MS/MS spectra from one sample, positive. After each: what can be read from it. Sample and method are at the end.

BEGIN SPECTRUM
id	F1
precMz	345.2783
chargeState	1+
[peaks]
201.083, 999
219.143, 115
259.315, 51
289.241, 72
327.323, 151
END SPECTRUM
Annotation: Composition C23H37O2+; not identified further. A better scan would help confirm this. Much of the strong signal is not assigned to this ion. tR 29.2 min.

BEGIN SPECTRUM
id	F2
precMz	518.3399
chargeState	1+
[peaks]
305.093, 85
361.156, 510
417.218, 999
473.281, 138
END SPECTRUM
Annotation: Losses from the precursor: C2H7N to 473.281. Tentative formulas, best first: C30H49NO4P+, score 0.13. tR 29.4 min.

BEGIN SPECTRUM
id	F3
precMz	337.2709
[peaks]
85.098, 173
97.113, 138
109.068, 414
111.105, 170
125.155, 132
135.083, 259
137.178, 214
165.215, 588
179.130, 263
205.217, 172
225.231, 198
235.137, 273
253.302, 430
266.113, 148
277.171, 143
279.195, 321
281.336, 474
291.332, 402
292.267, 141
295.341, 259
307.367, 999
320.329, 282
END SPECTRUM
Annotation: Unknown. tR 29.5 min.

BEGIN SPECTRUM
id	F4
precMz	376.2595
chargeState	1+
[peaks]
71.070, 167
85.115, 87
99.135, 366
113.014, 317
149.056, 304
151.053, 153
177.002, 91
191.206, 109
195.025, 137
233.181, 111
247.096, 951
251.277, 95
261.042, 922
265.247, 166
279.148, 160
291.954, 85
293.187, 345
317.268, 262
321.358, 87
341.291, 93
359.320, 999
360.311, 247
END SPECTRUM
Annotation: Best ion formula, uncertain: C21H34N3O3+. A better scan would help confirm this. Much of the strong signal is not assigned to this ion. tR 29.5 min.

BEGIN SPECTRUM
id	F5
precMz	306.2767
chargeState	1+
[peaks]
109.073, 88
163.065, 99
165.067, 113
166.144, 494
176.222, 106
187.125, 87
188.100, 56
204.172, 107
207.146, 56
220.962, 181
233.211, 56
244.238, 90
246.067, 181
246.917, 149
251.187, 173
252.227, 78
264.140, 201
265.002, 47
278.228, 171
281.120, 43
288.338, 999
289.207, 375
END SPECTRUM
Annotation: Best ion formula, uncertain: C18H37NNaO+. Another ion of the same compound would help confirm this. Much of the strong signal is not assigned to this ion. tR 29.7 min.

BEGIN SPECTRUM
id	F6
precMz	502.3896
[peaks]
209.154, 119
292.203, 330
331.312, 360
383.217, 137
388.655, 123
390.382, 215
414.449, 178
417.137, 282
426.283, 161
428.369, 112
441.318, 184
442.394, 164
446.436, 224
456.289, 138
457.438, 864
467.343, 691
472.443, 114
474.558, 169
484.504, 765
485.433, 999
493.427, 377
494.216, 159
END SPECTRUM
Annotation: Best ion formula, uncertain: C31H52NO4+. A better scan would help confirm this. Much of the strong signal is not assigned to this ion. tR 29.9 min.

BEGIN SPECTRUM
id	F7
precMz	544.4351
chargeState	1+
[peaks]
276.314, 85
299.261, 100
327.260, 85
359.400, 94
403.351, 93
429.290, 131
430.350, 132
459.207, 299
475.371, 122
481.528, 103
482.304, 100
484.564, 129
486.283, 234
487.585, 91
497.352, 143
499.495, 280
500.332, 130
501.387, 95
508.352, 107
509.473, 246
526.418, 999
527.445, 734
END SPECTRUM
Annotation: Best ion formula, uncertain: C34H58NO4+. Much of the strong signal is not assigned to this ion. tR 29.9 min.

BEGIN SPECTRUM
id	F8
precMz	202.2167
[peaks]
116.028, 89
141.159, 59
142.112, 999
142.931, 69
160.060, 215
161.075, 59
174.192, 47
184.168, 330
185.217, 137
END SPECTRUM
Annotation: Best ion formula, uncertain: C12H28NO+. A better scan would help confirm this. Much of the strong signal is not assigned to this ion. tR 30.2 min.

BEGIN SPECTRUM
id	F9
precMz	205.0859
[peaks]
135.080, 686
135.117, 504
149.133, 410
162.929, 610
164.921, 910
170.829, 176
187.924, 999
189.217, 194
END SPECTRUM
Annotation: Best ion formula, uncertain: C12H13O3+. The call may need more than this one scan. tR 30.3 min.

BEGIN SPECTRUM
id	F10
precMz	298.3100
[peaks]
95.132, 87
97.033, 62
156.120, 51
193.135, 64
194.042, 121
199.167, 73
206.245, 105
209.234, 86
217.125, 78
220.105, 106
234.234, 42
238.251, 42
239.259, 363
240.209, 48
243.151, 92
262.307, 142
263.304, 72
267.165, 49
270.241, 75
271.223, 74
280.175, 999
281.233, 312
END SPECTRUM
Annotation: Best ion formula, uncertain: C19H40NO+. tR 30.5 min.

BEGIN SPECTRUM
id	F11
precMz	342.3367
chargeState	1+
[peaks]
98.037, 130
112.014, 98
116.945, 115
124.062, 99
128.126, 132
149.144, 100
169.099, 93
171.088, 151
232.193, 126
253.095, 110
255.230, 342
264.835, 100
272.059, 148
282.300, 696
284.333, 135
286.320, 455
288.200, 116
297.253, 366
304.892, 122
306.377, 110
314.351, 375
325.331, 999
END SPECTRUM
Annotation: Best ion formula, uncertain: C21H44NO2+. tR 30.5 min.

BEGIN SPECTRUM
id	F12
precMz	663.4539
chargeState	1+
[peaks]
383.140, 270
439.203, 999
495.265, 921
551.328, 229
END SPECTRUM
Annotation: Likely Tris(2,4-di-tert-butylphenyl)phosphate, CC(C)(C)c1ccc(OP(=O)(Oc2ccc(C(C)(C)C)cc2C(C)(C)C)Oc2ccc(C(C)(C)C)cc2C(C)(C)C)c(C(C)(C)C)c1 or a close isomer (C42H63O4P, [M+H]+). Class: Organic phosphoric acids and derivatives. tR 31.0 min.
Structure candidates for C42H63O4P [M+H]+, most likely first: Tris(2,4-di-tert-butylphenyl)phosphate, CC(C)(C)c1ccc(OP(=O)(Oc2ccc(C(C)(C)C)cc2C(C)(C)C)Oc2ccc(C(C)(C)C)cc2C(C)(C)C)c(C(C)(C)C)c1, p=0.43; tris(3,5-ditert-butylphenyl) phosphate, CC(C)(C)c1cc(OP(=O)(Oc2cc(C(C)(C)C)cc(C(C)(C)C)c2)Oc2cc(C(C)(C)C)cc(C(C)(C)C)c2)cc(C(C)(C)C)c1, p=0.03; none of these, p=0.54
Peaks: 383.140 C22H24O4P+; 439.203 C26H32O4P+; 495.265 C30H40O4P+ loss of C12H24; 551.328 C34H48O4P+ loss of C8H16

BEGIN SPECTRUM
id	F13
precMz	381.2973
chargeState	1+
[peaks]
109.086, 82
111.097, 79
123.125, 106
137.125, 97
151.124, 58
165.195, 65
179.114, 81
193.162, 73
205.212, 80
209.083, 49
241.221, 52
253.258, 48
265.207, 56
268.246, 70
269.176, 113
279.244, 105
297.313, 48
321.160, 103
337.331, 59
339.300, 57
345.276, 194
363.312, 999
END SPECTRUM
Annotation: Best ion formula, uncertain: C21H42NaO4+. Another ion of the same compound would help confirm this. tR 31.1 min.

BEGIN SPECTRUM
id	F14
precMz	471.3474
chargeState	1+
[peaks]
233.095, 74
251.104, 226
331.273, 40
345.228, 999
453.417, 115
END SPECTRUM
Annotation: Best ion formula, uncertain: C30H47O4+. A better scan would help confirm this. Much of the strong signal is not assigned to this ion. tR 31.9 min.

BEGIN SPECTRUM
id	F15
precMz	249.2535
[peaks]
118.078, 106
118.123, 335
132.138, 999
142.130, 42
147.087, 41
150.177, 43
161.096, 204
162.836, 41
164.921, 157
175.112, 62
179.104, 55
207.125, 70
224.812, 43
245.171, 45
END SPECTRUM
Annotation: Fragments with one fitting formula: 132.138 C7H18NO+, 118.123 C6H16NO+. tR 32.0 min.

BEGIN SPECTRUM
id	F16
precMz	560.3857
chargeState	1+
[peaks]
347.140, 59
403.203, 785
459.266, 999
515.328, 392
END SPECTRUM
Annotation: Losses from the precursor: C2H7N to 515.328. Tentative formulas, best first: C33H55NO4P+, score 0.64. If right, neutral C33H54NO4P, [M+H]+. If C33H55NO4P+: peaks explained: 515.328 C31H48O4P+, 459.266 C27H40O4P+, 403.203 C23H32O4P+, 347.140 C19H24O4P+. tR 32.2 min.

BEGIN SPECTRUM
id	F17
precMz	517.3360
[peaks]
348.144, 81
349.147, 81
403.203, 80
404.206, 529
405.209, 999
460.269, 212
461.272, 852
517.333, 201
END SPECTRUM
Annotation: Best ion formula, uncertain: C31H48O4P+. What was isolated is the M+2 isotope of that ion. tR 32.2 min.

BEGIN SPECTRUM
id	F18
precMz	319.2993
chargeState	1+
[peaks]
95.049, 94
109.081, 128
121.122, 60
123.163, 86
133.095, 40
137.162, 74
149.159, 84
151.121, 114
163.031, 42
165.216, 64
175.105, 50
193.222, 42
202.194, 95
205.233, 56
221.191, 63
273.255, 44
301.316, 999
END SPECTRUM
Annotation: Composition C22H39O+; not identified further. A better scan would help confirm this. Much of the strong signal is not assigned to this ion. tR 32.7 min.

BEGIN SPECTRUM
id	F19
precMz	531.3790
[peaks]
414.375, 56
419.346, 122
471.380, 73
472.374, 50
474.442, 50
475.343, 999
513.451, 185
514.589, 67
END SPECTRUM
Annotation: Tentative formulas, best first: C31H51N2O5+, score 0.08. tR 32.8 min.

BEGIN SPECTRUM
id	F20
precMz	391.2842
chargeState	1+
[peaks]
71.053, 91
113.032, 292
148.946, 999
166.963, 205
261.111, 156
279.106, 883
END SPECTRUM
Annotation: Best ion formula, uncertain: C24H39O4+. Much of the strong signal is not assigned to this ion. tR 32.8 min.

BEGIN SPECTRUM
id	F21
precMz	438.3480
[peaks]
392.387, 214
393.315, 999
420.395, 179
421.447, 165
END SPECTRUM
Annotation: Tentative formulas, best first: C28H44N3O+, score 0.09. tR 33.1 min.

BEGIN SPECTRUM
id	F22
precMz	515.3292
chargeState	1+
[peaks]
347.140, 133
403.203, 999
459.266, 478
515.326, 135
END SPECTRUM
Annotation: C31H48O4P+; most likely C31H47O4P as [M+H]+. No structure assigned. tR 33.2 min.
Peaks: 347.140 C19H24O4P+ loss of C12H24; 403.203 C23H32O4P+ loss of C8H16; 459.266 C27H40O4P+ loss of C4H8; 515.326 C31H48O4P+ (precursor)

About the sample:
Species: Homo sapiens
Instrument: LTQ Orbitrap Velos
Preparation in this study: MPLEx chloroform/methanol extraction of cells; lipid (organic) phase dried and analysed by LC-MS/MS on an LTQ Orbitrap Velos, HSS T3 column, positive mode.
Material: primary lung fibroblasts
Method: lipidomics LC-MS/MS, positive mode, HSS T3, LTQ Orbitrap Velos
Treatment: icMERS-CoV infection
Time: 0 h
Study: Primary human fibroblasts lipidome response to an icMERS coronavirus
